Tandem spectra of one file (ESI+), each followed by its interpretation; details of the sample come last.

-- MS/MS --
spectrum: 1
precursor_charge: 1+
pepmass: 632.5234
136.062 ... 1
283.263 ... 4 "C18H35O2+"
311.295 ... 1
327.307 ... 1
348.250 ... 1 "C19H35NNaO3+"
362.265 ... 19 "C20H37NNaO3+"
363.267 ... 2
369.383 ... 1
376.281 ... 10 "C21H39NNaO3+"
377.285 ... 1
390.297 ... 1 "C22H41NNaO3+"
632.520 ... 100 "precursor"
Result: Likely formula C37H71NO5 ([M+Na]+, ion C37H71NNaO5+). Confidence 0.88. Elutes at 812 s.
Ranked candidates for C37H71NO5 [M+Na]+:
  2-(9-heptadecanoyloxyoctadecanoylamino)acetic acid, CCCCCCCCCCCCCCCCC(=O)OC(CCCCCCCCC)CCCCCCCC(=O)NCC(=O)O 0.46
  CC(C)CCCCCCCCCCCCCC(=O)OC(CCCCCCCCCCCCC(C)C)CC(=O)NCC(=O)O (in silico) 0.04
  not listed 0.50

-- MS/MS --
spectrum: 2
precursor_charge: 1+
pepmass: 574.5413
81.070 ... 4 "C6H9+"
95.085 ... 3
109.101 ... 4 "C8H13+"
124.006 ... 6
240.232 ... 3
283.262 ... 100 "C18H35O2+"
311.293 ... 7 "C20H39O2+"
334.240 ... 39
352.251 ... 18
376.250 ... 7
556.437 ... 8
Result: Best ion formula, uncertain: C34H72NO5+. Confidence 0.51. Elutes at 813 s.

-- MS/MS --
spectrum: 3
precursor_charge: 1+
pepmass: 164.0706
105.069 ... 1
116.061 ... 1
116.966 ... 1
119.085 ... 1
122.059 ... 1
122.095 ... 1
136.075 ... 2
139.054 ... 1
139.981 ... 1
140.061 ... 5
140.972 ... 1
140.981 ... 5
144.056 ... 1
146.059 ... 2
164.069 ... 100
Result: Best ion formula, uncertain: C9H10NO2+. Elutes at 858 s.

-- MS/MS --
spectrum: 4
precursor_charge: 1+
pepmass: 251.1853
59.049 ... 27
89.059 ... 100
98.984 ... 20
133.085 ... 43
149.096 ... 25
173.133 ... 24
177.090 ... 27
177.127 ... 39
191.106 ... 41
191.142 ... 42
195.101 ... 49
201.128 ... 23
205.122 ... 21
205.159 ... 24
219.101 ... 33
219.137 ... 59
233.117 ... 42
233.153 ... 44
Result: Tentatively Tetraethyleneglycol monobutyl ether, CCCCOCCOCCOCCOCCO or a related isomer (C12H26O5, [M+H]+). Elutes at 870 s.

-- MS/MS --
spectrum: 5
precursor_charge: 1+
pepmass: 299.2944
57.070 ... 5 "C4H9+"
69.070 ... 4 "C5H9+"
71.085 ... 7 "C5H11+"
83.085 ... 6 "C6H11+"
85.101 ... 6 "C6H13+"
97.100 ... 6 "C7H13+"
103.075 ... 12 "C5H11O2+"
109.101 ... 4 "C8H13+"
111.080 ... 5 "C7H11O+"
111.116 ... 4 "C8H15+"
117.090 ... 8 "C6H13O2+"
121.101 ... 4 "C9H13+"
125.096 ... 4 "C8H13O+"
131.106 ... 5 "C7H15O2+"
139.112 ... 4 "C9H15O+"
149.132 ... 5 "C11H17+"
281.154 ... 4
299.293 ... 100 "precursor"
Result: Tentatively Methyl stearate, CCCCCCCCCCCCCCCCCC(=O)OC or a related isomer (C19H38O2, [M+H]+). Confidence 0.51. Elutes at 878 s.
Ranked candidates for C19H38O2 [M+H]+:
  Methyl stearate, CCCCCCCCCCCCCCCCCC(=O)OC 0.38
  not listed 0.62

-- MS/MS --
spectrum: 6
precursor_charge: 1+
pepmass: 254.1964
59.049 ... 8 "C3H7O+"
89.059 ... 9 "C4H9O2+"
99.981 ... 15
101.077 ... 8
103.075 ... 70 "C5H11O2+"
117.054 ... 100 "C5H9O3+"
125.877 ... 9
133.086 ... 9 "C6H13O3+"
147.101 ... 13
194.080 ... 8
194.118 ... 14
209.138 ... 42 "C9H21O5+ (C2H7N lost)"
211.165 ... 8
222.075 ... 13
222.155 ... 8
234.180 ... 9
236.129 ... 9
237.132 ... 9
Result: Likely formula C11H24O5 ([M+NH4]+, ion C11H28NO5+). Class: Organooxygen compounds. Confidence 0.81. Elutes at 880 s.
Ranked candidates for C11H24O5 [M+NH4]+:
  1-[2-[2-(2-ethoxyethoxy)ethoxy]ethoxy]-2-methoxyethane, CCOCCOCCOCCOCCOC 0.12
  not listed 0.88

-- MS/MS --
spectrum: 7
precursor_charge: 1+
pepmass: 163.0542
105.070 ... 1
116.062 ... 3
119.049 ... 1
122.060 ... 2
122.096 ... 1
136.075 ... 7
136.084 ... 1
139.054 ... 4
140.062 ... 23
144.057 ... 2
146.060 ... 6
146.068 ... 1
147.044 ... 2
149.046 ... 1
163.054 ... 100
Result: Likely calcium adduct ion: CaC7H11N2+. Confidence 0.51. Elutes at 901 s.

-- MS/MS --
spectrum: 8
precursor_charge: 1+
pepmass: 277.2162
107.085 ... 8 "C8H11+"
121.101 ... 9 "C9H13+"
133.100 ... 7 "C10H13+"
135.116 ... 11 "C10H15+"
137.059 ... 7 "C8H9O2+"
149.132 ... 9 "C11H17+"
189.127 ... 7 "C13H17O+ (C5H12O lost)"
193.049 ... 29
203.106 ... 8
217.121 ... 19
231.137 ... 18
235.168 ... 8 "C15H23O2+ (C3H6 lost)"
245.114 ... 7
245.152 ... 7
259.132 ... 18
259.169 ... 13
259.205 ... 12 "C18H27O+ (H2O lost)"
277.216 ... 100 "precursor"
Result: Composition C18H29O2+; not identified further. Confidence 0.97. Elutes at 917 s.

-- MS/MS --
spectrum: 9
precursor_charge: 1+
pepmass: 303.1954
97.064 ... 7 "C6H9O+"
119.085 ... 4 "C9H11+"
177.054 ... 7 "C10H9O3+"
201.127 ... 5 "C14H17O+"
229.120 ... 5
229.193 ... 6
243.101 ... 7
243.136 ... 11 "C16H19O2+ (C3H8O lost)"
243.173 ... 7 "C17H23O+ (C2H4O2 lost)"
257.152 ... 36 "C17H21O2+ (C2H6O lost)"
257.189 ... 8 "C18H25O+ (CH2O2 lost)"
267.173 ... 10 "C19H23O+ (2 H2O lost)"
271.094 ... 6
271.168 ... 8 "C18H23O2+ (CH4O lost)"
285.113 ... 6
285.147 ... 67
285.183 ... 29 "C19H25O2+ (H2O lost)"
303.194 ... 100 "precursor"
Result: Composition C19H27O3+; not identified further. Confidence 0.92. Elutes at 928 s.
Ranked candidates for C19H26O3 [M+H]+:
  formestane, CC12CCC3C(CCC4=C(O)C(=O)CCC43C)C1CCC2=O 0.04
  9alpha-hydroxy-androst-4-ene-3,17-dione, CC12CCC3(O)C(CCC4=CC(=O)CCC43C)C1CCC2=O 0.04
  CC12CCC3C(CC=C4CC(=O)CCC43C)C1CC(O)C2=O 0.04
  CC12CCC3C(CCC4=CC(=O)CCC43C)C1CC(=O)OC2 0.03
  not listed 0.85

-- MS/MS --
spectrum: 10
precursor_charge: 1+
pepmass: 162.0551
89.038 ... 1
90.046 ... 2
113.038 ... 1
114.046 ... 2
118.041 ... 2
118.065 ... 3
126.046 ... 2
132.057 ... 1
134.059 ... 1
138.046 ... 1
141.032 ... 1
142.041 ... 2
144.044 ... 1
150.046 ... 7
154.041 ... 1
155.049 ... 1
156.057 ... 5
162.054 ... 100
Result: Composition C9H8NO2+; not identified further. Elutes at 937 s.

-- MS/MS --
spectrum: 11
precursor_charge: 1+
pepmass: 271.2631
57.070 ... 4 "C4H9+"
69.069 ... 3 "C5H9+"
71.085 ... 5 "C5H11+"
81.069 ... 3 "C6H9+"
83.085 ... 4 "C6H11+"
85.101 ... 4 "C6H13+"
95.085 ... 3 "C7H11+"
97.101 ... 4 "C7H13+"
103.075 ... 13 "C5H11O2+"
117.090 ... 8 "C6H13O2+"
121.101 ... 3 "C9H13+"
125.096 ... 2 "C8H13O+"
131.106 ... 3 "C7H15O2+"
135.116 ... 4 "C10H15+"
149.132 ... 3 "C11H17+"
211.075 ... 3
253.194 ... 4
271.262 ... 100 "precursor"
Result: Likely formula C17H34O2 ([M+H]+, ion C17H35O2+). Class: Fatty Acyls. Confidence 0.99. Elutes at 947 s.
Ranked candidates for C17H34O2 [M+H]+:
  Methyl hexadecanoate, CCCCCCCCCCCCCCCC(=O)OC 0.13
  not listed 0.87

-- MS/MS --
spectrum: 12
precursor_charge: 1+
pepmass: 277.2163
95.085 ... 8 "C7H11+"
107.085 ... 7 "C8H11+"
121.101 ... 8 "C9H13+"
135.116 ... 11 "C10H15+"
137.059 ... 7 "C8H9O2+"
147.116 ... 8 "C11H15+"
149.132 ... 11 "C11H17+"
193.049 ... 26
203.106 ... 8
203.142 ... 7 "C14H19O+ (C4H10O lost)"
217.122 ... 15
231.137 ... 15
231.173 ... 7 "C16H23O+ (C2H6O lost)"
235.167 ... 7 "C15H23O2+ (C3H6 lost)"
259.132 ... 16
259.168 ... 10
259.205 ... 11 "C18H27O+ (H2O lost)"
277.216 ... 100 "precursor"
Result: Composition C18H29O2+; not identified further. Confidence 0.97. Elutes at 959 s.

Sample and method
Source given for the study: environmental samples
Instrument: LTQ Orbitrap Elite
Material: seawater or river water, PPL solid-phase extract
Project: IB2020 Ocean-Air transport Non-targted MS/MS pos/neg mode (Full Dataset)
